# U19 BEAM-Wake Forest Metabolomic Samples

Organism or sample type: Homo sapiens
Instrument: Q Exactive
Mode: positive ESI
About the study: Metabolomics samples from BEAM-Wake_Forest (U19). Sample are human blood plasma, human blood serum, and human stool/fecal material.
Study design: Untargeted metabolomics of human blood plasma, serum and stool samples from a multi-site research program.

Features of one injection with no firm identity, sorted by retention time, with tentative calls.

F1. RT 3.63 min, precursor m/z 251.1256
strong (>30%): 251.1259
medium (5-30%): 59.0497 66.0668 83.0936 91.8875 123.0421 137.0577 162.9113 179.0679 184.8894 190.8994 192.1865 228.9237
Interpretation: Tentative composition C12H20NaO4+. This scan alone may not settle the call.

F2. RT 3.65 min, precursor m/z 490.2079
strong (>30%): 112.0759 [C6H10NO+] 169.0650 [C12H9O+] 229.0863 [C14H13O3+] 314.1752 [C19H24NO3+]
medium (5-30%): 69.0703 [C5H9+] 84.0810 [C5H10N+] 86.0966 [C5H12N+] 141.0704 [C11H9+] 163.0753 [C10H11O2+] 197.0605 [C13H9O2+] 201.0917 [C13H13O2+] 230.0893 315.1787
weak (<5%): 113.0797 164.1074 [C10H14NO+] 170.0680 202.0949
Interpretation: Ion C25H32NO9+, likely [M+H]+ of C25H31NO9; structure open. Likely class: Organooxygen compounds.
Possible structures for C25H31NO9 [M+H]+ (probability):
COc1cc(C=CC=CC=CC(=O)N2CCCCC2)ccc1OC1OC(C(=O)O)C(O)C(O)C1O (in silico) 15%
other 85%

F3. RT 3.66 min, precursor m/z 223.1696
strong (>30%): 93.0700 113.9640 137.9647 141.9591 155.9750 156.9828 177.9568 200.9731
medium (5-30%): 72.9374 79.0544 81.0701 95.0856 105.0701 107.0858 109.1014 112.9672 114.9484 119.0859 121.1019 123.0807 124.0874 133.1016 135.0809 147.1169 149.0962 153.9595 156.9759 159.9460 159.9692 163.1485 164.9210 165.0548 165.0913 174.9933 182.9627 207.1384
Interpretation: Tentative composition C14H23O2+. Much of the strong signal is not assigned to this ion.

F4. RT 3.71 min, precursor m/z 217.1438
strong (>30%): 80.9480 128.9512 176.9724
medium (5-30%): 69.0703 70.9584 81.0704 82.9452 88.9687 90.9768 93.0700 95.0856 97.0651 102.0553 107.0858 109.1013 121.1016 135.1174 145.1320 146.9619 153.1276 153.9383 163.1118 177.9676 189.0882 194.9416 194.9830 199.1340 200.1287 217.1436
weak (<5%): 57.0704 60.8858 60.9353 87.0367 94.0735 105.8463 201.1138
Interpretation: Tentative composition C11H21O4+. Much of the strong signal is not assigned to this ion.

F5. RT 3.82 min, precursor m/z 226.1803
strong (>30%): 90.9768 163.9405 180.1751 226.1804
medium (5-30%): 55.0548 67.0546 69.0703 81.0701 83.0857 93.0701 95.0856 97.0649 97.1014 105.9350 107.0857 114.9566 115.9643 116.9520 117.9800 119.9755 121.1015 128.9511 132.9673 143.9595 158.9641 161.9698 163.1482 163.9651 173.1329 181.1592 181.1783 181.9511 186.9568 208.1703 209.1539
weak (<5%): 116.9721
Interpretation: Tentative composition C13H24NO2+. This scan alone may not settle the call. Much of the strong signal is not assigned to this ion.

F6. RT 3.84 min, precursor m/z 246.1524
strong (>30%): 124.0873 142.1594 [C9H20N+] 229.1259 [C12H21O2S+ (loss of NH3)] 246.1524 [C12H24NO2S+ (precursor)]
medium (5-30%): 58.9955 [C2H3S+] 67.0546 [C5H7+] 69.0702 [C5H9+] 76.0218 [C2H6NS+] 81.0701 [C6H9+] 83.0858 [C6H11+] 87.0264 [C4H7S+] 101.0421 [C5H9S+] 123.1172 [C9H15+] 176.9723 200.1474 [C11H22NS+ (loss of CH2O2)] 230.1291
weak (<5%): 55.0548 [C4H7+] 57.0704 86.9900 [C3H3OS+] 95.0856 105.0007 [C3H5O2S+] 116.0530 125.0906 143.1627 157.1044
Interpretation: The ion is C12H24NO2S+. Likely class: Carboxylic acids and derivatives.

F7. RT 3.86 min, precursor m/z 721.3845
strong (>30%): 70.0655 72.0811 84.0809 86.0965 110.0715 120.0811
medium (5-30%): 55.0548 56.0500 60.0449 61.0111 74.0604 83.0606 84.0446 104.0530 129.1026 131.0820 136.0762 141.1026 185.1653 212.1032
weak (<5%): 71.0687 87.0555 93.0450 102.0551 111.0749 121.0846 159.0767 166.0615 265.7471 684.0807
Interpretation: Low-mass fragments fit 141.1026 C7H13N2O+, 136.0762 C8H10NO+, 131.0820 C5H11N2O2+, 129.1026 C6H13N2O+, 120.0811 C8H10N+, 110.0715 C5H8N3+, 86.0965 C5H12N+, 84.0809 C5H10N+, 84.0446 C4H6NO+, 83.0606 C4H7N2+, 74.0604 C3H8NO+, 72.0811 C4H10N+, 70.0655 C4H8N+, 60.0449 C2H6NO+, 56.0500 C3H6N+, 55.0548 C4H7+.

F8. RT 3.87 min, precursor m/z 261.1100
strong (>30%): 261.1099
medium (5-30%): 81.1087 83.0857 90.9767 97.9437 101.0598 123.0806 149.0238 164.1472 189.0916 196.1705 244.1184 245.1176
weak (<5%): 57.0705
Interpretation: The ion is C13H18NaO4+. Another ion of the same compound would help confirm this.

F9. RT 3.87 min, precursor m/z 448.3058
strong (>30%): 181.0863 [C10H13O3+] 237.1488 [C14H21O3+] 337.2523 [C24H33O+]
medium (5-30%): 76.0396 [C2H6NO2+] 79.0544 [C6H7+] 81.0701 [C6H9+] 93.0699 [C7H9+] 107.0856 [C8H11+] 111.0805 [C7H11O+] 135.1173 [C10H15+] 138.1325 145.1011 [C11H13+] 158.0812 [C7H12NO3+] 159.1171 [C12H15+] 163.0761 [C10H11O2+] 185.1323 [C14H17+] 195.1387 [C12H19O2+] 199.1485 [C15H19+] 209.1178 [C12H17O3+] 209.1332 [C16H17+] 213.1640 [C16H21+] 223.0965 [C12H15O4+] 227.1425 231.0965 238.1517 309.0958 319.2428 [C24H31+] 332.2230 [C20H30NO3+] 337.0917 338.2561 351.1084 355.1030 380.2567 397.1132 412.2844 [C26H38NO3+ (loss of 2 H2O)] 413.2876
Interpretation: Likely glycocholic acid, CC(CCC(=O)NCC(=O)O)C1CCC2C3C(O)CC4CC(O)CCC4(C)C3CC(O)C12C or a close isomer (C26H43NO6, [M+H-H2O]+). Likely class: Steroids and steroid derivatives. This scan alone may not settle the call.
Possible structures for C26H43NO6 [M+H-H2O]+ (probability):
glycocholic acid, CC(CCC(=O)NCC(=O)O)C1CCC2C3C(O)CC4CC(O)CCC4(C)C3CC(O)C12C 25%
CC(CCC(=O)NCC(=O)O)C1CCC2C3(O)CCC4CC(O)CCC4(C)C3CC(O)C12C 3%
glycohyocholic acid, CC(CCC(=O)NCC(=O)O)C1CCC2C3C(O)C(O)C4CC(O)CCC4(C)C3CCC12C 3%
other 69%

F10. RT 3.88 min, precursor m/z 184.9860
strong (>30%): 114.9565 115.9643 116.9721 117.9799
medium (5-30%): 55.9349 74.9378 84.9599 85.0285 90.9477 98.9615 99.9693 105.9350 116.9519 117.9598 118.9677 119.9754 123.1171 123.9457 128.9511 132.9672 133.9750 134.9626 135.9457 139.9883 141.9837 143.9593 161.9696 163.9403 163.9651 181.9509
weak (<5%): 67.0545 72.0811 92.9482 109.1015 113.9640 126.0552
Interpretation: Reads as inorganic or metal-containing ion.

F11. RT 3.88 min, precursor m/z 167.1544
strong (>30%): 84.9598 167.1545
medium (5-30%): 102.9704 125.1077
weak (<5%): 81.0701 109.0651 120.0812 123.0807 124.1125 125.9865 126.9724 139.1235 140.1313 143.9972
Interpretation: Tentative composition C10H19N2+. This spectrum alone may not be enough to confirm it. Much of the strong signal is not assigned to this ion.

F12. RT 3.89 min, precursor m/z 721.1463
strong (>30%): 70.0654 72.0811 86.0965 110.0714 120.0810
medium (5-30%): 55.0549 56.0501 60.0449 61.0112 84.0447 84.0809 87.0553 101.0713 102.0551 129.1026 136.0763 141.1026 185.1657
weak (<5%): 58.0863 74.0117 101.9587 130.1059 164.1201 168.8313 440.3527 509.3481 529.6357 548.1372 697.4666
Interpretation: Low-mass fragments fit 141.1026 C7H13N2O+, 136.0763 C8H10NO+, 129.1026 C6H13N2O+, 120.0810 C8H10N+, 110.0714 C5H8N3+, 102.0551 C4H8NO2+, 101.0713 C4H9N2O+, 87.0553 C3H7N2O+, 86.0965 C5H12N+, 84.0809 C5H10N+, 84.0447 C4H6NO+, 72.0811 C4H10N+, 70.0654 C4H8N+, 60.0449 C2H6NO+.

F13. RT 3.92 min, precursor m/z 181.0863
strong (>30%): 181.0863 [C10H13O3+ (precursor)]
medium (5-30%): 71.0495 [C4H7O+] 113.9640 116.9722 123.0807 [C8H11O+ (loss of C2H2O2)] 139.0394 [C7H7O3+ (loss of C3H6)] 139.9884 141.9589 153.0549 [C8H9O3+ (loss of C2H4)] 163.0755 [C10H11O2+ (loss of H2O)]
weak (<5%): 57.0340 [C3H5O+] 65.0390 [C5H5+] 67.0546 [C5H7+] 72.9374 79.0545 [C6H7+] 91.0543 [C7H7+ (loss of C3H6O3)] 93.0336 [C6H5O+ (loss of C4H8O2)] 93.0700 [C7H9+ (loss of C3H4O3)] 95.0856 [C7H11+ (loss of C3H2O3)] 107.0857 [C8H11+ (loss of C2H2O3)] 111.9685 112.9669 113.0236 [C5H5O3+ (loss of C5H8)] 118.9676 121.0288 [C7H5O2+ (loss of C3H8O)] 121.0652 [C8H9O+ (loss of C2H4O2)] 127.0394 [C6H7O3+ (loss of C4H6)] 131.9747 135.0444 [C8H7O2+ (loss of C2H6O)] 135.0807 [C9H11O+ (loss of CH2O2)] 139.1232 140.0427 140.9622 154.0583 159.9695 164.0786
Interpretation: Ion C10H13O3+, likely [M+H]+ of C10H12O3; structure open.
Possible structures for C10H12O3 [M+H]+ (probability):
1-(2,4-Dihydroxyphenyl)-1-butanone, CCCC(=O)c1ccc(O)cc1O 35%
1-(3,4-dihydroxyphenyl)butan-1-one, CCCC(=O)c1ccc(O)c(O)c1 3%
other 62%

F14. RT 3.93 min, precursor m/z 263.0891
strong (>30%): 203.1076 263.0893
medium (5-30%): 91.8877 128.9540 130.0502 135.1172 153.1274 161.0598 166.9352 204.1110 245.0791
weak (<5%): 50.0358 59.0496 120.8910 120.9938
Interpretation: Tentative composition C12H16NaO5+. This scan alone may not settle the call.

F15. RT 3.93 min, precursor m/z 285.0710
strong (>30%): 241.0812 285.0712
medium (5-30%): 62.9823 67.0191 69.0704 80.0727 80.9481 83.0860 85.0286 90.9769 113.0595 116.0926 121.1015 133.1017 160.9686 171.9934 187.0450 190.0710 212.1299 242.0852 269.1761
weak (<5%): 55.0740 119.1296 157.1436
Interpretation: Losses from the precursor: CO2 to 241.0812. Low-mass fragments fit 113.0595 C6H9O2+, 85.0286 C4H5O2+, 83.0860 C6H11+, 69.0704 C5H9+.

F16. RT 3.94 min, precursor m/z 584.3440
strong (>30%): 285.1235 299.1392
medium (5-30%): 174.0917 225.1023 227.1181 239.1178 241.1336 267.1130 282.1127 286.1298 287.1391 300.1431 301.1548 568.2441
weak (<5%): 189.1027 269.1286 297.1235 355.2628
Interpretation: Tentative composition C30H50NO10+. This scan alone may not settle the call.
